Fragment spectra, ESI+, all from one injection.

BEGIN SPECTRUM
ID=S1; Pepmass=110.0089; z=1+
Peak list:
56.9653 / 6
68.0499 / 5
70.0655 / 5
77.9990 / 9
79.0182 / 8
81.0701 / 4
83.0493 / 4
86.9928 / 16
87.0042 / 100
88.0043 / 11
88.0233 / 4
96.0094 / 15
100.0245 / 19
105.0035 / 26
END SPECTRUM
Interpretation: Probably not a sample metabolite as such: magnesium adduct ion, MgC3H4NO2+. Confidence 0.94. RT 3.8 min.

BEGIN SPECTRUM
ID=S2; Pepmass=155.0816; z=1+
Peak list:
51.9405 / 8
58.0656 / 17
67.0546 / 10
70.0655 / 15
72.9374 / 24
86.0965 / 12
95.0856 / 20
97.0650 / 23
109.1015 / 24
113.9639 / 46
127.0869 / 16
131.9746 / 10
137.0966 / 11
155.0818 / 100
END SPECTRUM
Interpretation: Ion formula C7H11N2O2+; adduct and structure open. RT 3.8 min.

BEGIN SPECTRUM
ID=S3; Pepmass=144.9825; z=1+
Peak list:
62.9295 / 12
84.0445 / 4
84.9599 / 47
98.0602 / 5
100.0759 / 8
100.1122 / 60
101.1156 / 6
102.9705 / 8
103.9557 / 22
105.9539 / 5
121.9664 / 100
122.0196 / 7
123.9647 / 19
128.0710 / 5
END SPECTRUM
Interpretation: Reads as inorganic or metal-containing ion. Confidence 0.80. RT 3.8 min.

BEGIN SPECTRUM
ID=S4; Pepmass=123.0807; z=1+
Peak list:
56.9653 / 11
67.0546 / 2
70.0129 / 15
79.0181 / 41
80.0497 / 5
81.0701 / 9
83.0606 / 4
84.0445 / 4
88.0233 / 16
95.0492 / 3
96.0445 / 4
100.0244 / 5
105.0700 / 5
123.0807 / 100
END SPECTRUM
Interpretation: C8H11O+; most likely C8H10O as [M+H]+. No structure assigned. RT 3.8 min.

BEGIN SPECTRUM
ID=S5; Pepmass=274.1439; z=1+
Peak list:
86.0966 / 27 [C5H12N+]
90.9767 / 14
95.0856 / 14 [C7H11+]
112.0759 / 9 [C6H10NO+]
123.0442 / 17 [C7H7O2+]
147.0445 / 9 [C9H7O2+]
152.1073 / 7 [C9H14NO+]
161.0602 / 9 [C10H9O2+]
171.0443 / 9 [C11H7O2+]
189.0550 / 97 [C11H9O3+]
190.0581 / 12
226.1804 / 19
246.9447 / 7
274.1439 / 100 [C16H20NO3+ precursor]
END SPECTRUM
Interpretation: Tentatively O=C(C=CC=Cc1ccc(O)c(O)c1)N1CCCCC1 (C16H19NO3, [M+H]+). Confidence 0.62. RT 3.8 min.
Candidates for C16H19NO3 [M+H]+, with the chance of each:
  O=C(C=CC=Cc1ccc(O)c(O)c1)N1CCCCC1 (62%)
  none of these (38%)

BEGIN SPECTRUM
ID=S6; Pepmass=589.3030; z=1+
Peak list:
91.8871 / 5
91.8896 / 9
108.0445 / 6 [C6H6NO+]
195.0890 / 5
266.0969 / 22 [C20H12N+]
306.1292 / 26 [C23H16N+]
308.1449 / 20 [C23H18N+]
343.1657 / 100 [C19H23N2O4+]
346.1927 / 5 [C22H24N3O+]
348.2069 / 7 [C22H26N3O+]
454.2022 / 18 [C29H28NO4+]
455.2043 / 8
464.2195 / 10 [C26H30N3O5+]
465.2254 / 11 [C26H31N3O5+•]
END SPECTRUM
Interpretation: Ion formula probably C33H41N4O6+. Likely class: Tetrapyrroles and derivatives. Confidence 0.56. RT 3.9 min.
Candidates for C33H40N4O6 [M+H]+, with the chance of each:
  C=CC1=C(C)C(CC2=NC(=Cc3[nH]c(CC4NC(=O)C(C)=C4CC)c(C)c3CCC(=O)O)C(CCC(=O)O)=C2C)NC1=O (22%)
  none of these (78%)

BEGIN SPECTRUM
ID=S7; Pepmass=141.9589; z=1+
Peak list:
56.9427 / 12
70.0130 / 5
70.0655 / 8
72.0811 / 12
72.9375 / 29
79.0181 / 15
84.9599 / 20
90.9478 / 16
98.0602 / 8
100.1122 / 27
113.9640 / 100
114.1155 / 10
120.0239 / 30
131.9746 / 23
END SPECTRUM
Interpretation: Probably not a sample metabolite as such: iron adduct ion, FeC3H4NO2+. Confidence 0.97. RT 3.9 min.

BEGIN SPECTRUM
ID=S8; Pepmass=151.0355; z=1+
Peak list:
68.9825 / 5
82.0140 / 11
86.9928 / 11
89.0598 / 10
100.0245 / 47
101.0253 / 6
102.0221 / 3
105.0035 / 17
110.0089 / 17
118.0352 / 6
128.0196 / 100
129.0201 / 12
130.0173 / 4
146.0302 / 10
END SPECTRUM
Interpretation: Probably not a sample metabolite as such: magnesium adduct ion, MgC5H7N2O2+. Confidence 0.79. RT 3.9 min.

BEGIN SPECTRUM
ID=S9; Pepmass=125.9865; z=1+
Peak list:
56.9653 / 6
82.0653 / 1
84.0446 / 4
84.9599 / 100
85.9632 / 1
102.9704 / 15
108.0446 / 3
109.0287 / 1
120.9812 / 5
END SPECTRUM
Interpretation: Probably not a sample metabolite as such: calcium adduct ion, CaC3H4NO2+. Confidence 0.65. RT 3.9 min.

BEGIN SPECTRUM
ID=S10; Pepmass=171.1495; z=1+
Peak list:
55.0548 / 15 [C4H7+]
72.0447 / 40 [C3H6NO+]
83.0856 / 29 [C6H11+]
88.9527 / 54
89.0710 / 86 [C3H9N2O+]
93.0700 / 15 [C7H9+]
100.1122 / 49 [C6H14N+]
109.1014 / 15 [C8H13+]
111.0807 / 37 [C7H11O+]
125.0963 / 20 [C8H13O+]
130.9668 / 20
148.0190 / 12
148.9774 / 29
171.1494 / 100 [C9H19N2O+ precursor]
END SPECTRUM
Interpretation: Ion formula probably C9H19N2O+. Confidence 0.57. RT 3.9 min.

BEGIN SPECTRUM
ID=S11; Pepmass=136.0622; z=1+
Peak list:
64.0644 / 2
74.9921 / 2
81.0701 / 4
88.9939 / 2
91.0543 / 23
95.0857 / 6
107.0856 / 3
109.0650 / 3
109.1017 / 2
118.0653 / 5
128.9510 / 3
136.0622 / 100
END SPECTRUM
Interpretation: Ion formula probably C5H6N5+. RT 4.0 min.

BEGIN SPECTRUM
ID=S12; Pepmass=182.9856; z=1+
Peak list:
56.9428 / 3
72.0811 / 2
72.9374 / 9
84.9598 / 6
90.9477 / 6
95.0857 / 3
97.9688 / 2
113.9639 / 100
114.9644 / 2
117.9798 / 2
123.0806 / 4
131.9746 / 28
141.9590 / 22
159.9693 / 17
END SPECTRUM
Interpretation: Reads as inorganic or metal-containing ion. Confidence 0.80. RT 4.0 min.

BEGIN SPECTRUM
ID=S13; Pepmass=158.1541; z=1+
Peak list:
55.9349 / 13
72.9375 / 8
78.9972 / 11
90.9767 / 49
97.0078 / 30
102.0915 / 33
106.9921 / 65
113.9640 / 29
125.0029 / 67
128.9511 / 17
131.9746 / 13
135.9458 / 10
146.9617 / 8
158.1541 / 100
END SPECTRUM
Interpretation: Ion formula C9H20NO+; adduct and structure open. Some main peaks are unassigned, so the spectrum may be mixed. RT 4.1 min.

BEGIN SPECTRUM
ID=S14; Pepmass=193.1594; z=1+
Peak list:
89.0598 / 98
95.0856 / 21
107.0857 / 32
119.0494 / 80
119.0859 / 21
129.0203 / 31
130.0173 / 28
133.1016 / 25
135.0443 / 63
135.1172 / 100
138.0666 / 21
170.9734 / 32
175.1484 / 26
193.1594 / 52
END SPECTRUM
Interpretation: Ion formula probably C13H21O+. RT 4.1 min.

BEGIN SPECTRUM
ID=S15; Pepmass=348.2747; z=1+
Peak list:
85.1014 / 20 [C6H13+]
95.0858 / 15 [C7H11+]
109.1017 / 12 [C8H13+]
113.0963 / 31 [C7H13O+]
121.1017 / 11 [C9H13+]
125.0967 / 11 [C8H13O+]
147.1174 / 9 [C11H15+]
155.1071 / 11 [C9H15O2+]
165.1282 / 9 [C11H17O+]
185.1179 / 32 [C10H17O3+]
189.1129 / 12 [C9H17O4+]
277.2164 / 39 [C18H29O2+]
295.2269 / 100 [C18H31O3+]
296.2301 / 28
END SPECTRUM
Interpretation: A weak lead: FA 18:1;O3, C18H34O5, [M+NH4]+. Confidence 0.56. RT 4.1 min.

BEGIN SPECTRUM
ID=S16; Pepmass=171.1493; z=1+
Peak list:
69.0702 / 17 [C5H9+]
72.0448 / 31 [C3H6NO+]
83.0857 / 19 [C6H11+]
88.9527 / 52
89.0711 / 63 [C3H9N2O+]
93.0700 / 17 [C7H9+]
100.1122 / 57 [C6H14N+]
109.1014 / 20 [C8H13+]
111.0806 / 27 [C7H11O+]
125.0963 / 16 [C8H13O+]
126.0554 / 20
130.9670 / 14
148.9773 / 16
171.1494 / 100 [C9H19N2O+ precursor]
END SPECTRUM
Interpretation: C9H19N2O+; most likely C9H18N2O as [M+H]+. No structure assigned. Confidence 0.75. RT 4.2 min.

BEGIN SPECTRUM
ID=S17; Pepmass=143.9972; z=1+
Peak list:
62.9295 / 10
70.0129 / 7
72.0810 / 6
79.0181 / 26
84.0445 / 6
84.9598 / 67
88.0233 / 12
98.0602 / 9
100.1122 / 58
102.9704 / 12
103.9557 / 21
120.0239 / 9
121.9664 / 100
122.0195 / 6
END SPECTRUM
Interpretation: Small ions: 79.0181 C5H3O+. RT 4.2 min.

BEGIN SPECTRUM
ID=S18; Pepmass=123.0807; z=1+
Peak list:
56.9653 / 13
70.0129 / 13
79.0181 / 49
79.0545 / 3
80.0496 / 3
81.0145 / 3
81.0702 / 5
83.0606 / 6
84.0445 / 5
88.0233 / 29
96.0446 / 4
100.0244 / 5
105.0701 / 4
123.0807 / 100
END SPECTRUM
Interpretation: C8H11O+; most likely C8H10O as [M+H]+. No structure assigned. RT 4.2 min.

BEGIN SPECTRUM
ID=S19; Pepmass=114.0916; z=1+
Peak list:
55.0548 / 2 [C4H7+]
68.0499 / 3 [C4H6N+]
69.0703 / 5 [C5H9+]
70.0655 / 7 [C4H8N+]
71.0294 / 11
72.0282 / 2
72.0811 / 12 [C4H10N+]
72.9375 / 3
79.0545 / 6 [C6H7+]
86.0602 / 1 [C4H8NO+]
96.0808 / 8 [C6H10N+]
97.0650 / 2 [C6H9O+]
98.0966 / 1
114.0916 / 100 [C6H12NO+ precursor]
END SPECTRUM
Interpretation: C6H12NO+; most likely C6H11NO as [M+H]+. No structure assigned. Confidence 0.74. RT 4.2 min.

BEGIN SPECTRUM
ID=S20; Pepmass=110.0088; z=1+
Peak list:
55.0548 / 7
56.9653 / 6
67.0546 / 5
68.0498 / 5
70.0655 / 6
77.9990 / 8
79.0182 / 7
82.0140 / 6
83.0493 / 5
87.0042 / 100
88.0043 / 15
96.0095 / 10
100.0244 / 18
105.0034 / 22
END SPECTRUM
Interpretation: Probably not a sample metabolite as such: magnesium adduct ion, MgC3H4NO2+. Confidence 0.94. RT 4.2 min.

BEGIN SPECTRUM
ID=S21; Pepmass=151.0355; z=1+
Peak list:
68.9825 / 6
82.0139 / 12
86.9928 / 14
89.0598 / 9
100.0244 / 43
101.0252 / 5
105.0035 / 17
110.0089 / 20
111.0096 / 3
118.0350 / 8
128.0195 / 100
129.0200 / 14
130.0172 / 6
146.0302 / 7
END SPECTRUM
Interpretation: Probably not a sample metabolite as such: magnesium adduct ion, MgC5H7N2O2+. Confidence 0.79. RT 4.3 min.

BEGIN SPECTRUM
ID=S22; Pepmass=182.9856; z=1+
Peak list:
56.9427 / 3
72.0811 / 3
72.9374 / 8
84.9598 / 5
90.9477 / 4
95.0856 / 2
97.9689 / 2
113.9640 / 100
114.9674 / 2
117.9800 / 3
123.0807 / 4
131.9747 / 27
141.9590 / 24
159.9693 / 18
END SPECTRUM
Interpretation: Reads as inorganic or metal-containing ion. Confidence 0.80. RT 4.4 min.

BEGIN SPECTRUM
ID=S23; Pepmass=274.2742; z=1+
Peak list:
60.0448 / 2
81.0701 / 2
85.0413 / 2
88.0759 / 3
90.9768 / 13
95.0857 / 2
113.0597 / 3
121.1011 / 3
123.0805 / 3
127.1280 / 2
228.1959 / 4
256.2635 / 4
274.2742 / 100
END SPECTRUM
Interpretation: Ion formula probably C16H36NO2+. RT 4.4 min.

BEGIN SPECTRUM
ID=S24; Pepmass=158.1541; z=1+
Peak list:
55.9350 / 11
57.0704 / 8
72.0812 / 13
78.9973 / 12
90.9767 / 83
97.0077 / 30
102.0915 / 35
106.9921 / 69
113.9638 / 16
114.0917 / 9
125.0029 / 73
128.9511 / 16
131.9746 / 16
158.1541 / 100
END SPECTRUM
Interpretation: Ion formula C9H20NO+; adduct and structure open. Some main peaks are unassigned, so the spectrum may be mixed. RT 4.4 min.

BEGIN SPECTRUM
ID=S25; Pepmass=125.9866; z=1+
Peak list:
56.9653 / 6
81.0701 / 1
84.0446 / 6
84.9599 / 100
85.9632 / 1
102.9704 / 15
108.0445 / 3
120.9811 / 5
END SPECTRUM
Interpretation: Probably not a sample metabolite as such: calcium adduct ion, CaC3H4NO2+. Confidence 0.65. RT 4.4 min.

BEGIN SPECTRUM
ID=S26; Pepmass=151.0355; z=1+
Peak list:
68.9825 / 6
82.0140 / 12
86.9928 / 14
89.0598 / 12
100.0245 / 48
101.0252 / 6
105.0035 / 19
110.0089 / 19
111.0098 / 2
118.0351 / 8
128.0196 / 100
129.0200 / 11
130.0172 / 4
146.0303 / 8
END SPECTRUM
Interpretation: Probably not a sample metabolite as such: magnesium adduct ion, MgC5H7N2O2+. Confidence 0.79. RT 4.4 min.

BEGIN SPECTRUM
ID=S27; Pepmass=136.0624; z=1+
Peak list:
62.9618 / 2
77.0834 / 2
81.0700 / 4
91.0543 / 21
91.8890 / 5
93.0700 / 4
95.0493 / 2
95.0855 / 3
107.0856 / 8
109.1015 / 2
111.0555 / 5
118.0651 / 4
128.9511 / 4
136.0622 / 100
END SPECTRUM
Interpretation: Ion formula probably C5H6N5+. RT 4.5 min.

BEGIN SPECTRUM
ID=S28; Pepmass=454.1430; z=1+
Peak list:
69.0702 / 9 [C5H9+]
71.0494 / 7 [C4H7O+]
87.0906 / 7
90.9770 / 5
109.1014 / 10 [C8H13+]
119.0861 / 7
165.0913 / 7 [C10H13O2+]
291.2931 / 6
297.1537 / 6
411.0888 / 8 [C23H15FNNaO4+•]
454.1423 / 100 [C26H22FNNaO4+ precursor]
END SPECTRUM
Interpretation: C26H22FNNaO4+; most likely C26H22FNO4 as [M+Na]+. No structure assigned. This ion alone may not settle the call. Confidence 0.72. RT 4.5 min.

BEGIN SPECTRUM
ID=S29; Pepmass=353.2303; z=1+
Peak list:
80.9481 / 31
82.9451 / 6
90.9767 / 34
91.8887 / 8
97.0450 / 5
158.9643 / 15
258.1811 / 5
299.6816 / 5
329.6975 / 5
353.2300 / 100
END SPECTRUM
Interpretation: Ion formula probably C18H34NaO5+. A better scan would help confirm this. RT 4.5 min.
